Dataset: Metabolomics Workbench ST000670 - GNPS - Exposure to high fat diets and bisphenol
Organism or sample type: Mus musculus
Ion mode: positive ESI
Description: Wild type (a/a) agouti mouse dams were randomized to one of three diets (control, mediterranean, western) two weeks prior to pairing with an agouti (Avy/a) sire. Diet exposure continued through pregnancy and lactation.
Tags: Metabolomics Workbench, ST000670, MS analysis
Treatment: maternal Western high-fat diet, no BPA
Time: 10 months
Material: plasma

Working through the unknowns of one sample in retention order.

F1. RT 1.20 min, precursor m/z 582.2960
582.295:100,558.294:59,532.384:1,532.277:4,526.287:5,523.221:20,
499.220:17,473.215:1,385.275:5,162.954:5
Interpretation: Ion formula C28H50KNO7P+; adduct and structure open. This ion alone may not settle the call.

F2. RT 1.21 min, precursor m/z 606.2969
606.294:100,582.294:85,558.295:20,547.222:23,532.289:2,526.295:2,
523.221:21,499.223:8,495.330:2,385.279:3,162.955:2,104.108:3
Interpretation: Neutral losses: CH4S to 558.295, C3H9N to 547.222. No formula scored well. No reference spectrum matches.

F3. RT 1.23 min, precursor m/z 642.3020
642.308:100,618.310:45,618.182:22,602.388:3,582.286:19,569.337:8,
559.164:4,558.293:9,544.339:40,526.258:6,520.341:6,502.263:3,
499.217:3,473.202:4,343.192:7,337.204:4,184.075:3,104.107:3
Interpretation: Tentative composition C38H44NO8+. This ion alone may not settle the call.
